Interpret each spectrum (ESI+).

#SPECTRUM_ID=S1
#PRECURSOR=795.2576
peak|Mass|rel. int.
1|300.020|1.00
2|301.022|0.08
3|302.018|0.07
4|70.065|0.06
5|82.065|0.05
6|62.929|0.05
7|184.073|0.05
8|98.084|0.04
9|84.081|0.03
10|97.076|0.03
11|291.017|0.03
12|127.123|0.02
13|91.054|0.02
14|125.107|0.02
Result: Low-mass fragments fit 82.065 C5H8N+, 70.065 C4H8N+. RT = 9.6 min Collision energy 53.

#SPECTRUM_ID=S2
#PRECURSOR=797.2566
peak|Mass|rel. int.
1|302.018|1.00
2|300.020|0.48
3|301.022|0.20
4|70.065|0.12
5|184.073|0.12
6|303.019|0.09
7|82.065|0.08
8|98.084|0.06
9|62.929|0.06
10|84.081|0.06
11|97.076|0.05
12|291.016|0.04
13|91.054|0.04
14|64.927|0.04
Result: Low-mass fragments fit 97.076 C5H9N2+, 84.081 C5H10N+, 82.065 C5H8N+, 70.065 C4H8N+. RT = 9.6 min Collision energy 53.

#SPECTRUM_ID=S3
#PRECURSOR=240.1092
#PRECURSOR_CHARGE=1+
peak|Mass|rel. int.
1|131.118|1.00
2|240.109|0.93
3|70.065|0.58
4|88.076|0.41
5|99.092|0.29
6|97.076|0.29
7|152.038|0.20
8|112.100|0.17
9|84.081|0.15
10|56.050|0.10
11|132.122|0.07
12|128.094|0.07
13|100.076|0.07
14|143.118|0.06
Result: Best structure, with high confidence: 4-(2-Hydroxyethyl)-1-piperazineethanesulfonic acid, O=S(=O)(O)CCN1CCN(CCO)CC1 (C8H18N2O4S, [M+H]+). Class: Diazinanes. The selected precursor is its M+1 isotope peak. Estimated probability 0.91. RT = 9.6 min Collision energy 53.

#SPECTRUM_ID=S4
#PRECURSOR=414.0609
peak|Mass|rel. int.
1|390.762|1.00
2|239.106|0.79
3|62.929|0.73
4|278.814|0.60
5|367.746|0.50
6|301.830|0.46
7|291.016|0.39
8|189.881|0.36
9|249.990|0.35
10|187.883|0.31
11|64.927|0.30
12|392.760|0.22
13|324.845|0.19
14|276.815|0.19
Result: Reads as inorganic or metal-containing ion. Estimated probability 0.65. The spectrum may be mixed. RT = 9.6 min Collision energy 53.

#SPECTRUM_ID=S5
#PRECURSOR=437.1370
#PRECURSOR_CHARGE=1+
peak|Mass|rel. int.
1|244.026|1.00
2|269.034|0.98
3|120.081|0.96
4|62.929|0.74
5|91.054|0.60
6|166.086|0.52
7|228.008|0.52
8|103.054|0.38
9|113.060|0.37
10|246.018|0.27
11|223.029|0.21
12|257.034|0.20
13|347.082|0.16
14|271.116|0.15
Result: Low-mass fragments fit 120.081 C8H10N+, 113.060 C6H9O2+, 103.054 C8H7+, 91.054 C7H7+. Commonly read as 120.081 (phenylalanine immonium), 91.054 (benzyl or tropylium), though other structures fit. RT = 9.6 min Collision energy 53.

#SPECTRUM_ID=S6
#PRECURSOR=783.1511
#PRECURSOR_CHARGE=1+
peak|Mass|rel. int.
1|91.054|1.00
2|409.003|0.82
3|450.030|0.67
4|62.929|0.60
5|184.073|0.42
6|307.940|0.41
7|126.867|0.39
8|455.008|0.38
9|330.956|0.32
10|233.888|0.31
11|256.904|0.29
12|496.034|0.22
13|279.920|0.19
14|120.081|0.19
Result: Low-mass fragments fit 120.081 C8H10N+, 91.054 C7H7+. Commonly read as 120.081 (phenylalanine immonium), 91.054 (benzyl or tropylium), though other structures fit. RT = 9.7 min Collision energy 53.

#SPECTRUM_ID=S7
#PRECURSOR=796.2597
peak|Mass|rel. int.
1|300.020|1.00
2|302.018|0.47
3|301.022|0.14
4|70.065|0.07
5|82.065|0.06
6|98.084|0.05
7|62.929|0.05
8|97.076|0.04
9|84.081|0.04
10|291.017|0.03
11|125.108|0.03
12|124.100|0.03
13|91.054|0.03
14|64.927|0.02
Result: Low-mass fragments fit 82.065 C5H8N+, 70.065 C4H8N+. RT = 9.7 min Collision energy 53.

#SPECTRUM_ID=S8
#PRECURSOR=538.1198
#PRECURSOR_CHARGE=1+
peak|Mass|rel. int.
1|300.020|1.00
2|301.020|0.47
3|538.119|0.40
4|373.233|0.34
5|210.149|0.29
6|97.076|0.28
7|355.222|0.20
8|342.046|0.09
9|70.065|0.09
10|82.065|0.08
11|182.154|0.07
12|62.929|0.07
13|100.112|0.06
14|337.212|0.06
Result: Low-mass fragments fit 100.112 C6H14N+, 97.076 C5H9N2+, 82.065 C5H8N+, 70.065 C4H8N+. RT = 9.7 min Collision energy 53.

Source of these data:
Instrument: Thermo Q Exactive Orbitrap
Study design: Ovarian cancer cell lines OVCAR-5 and CaOV3 and their carboplatin-resistant derivatives were compared by untargeted metabolomics to find features of chemoresistance. Media-only controls, extraction blanks and pooled QCs were also run.
Sample: run type: pooled QC; method: MS/MS positive mode; chromatography: HILIC; SeQuant ZIC-pHILIC (150 x 4.2 mm, 5 um); material: Cultured cells
Dataset: Chemoresistant Cancer Cell Lines are Characterized by Migratory, Amino Acid Metabolism, Protein Catabolism and IFN1 Signalling Perturbations
Accession: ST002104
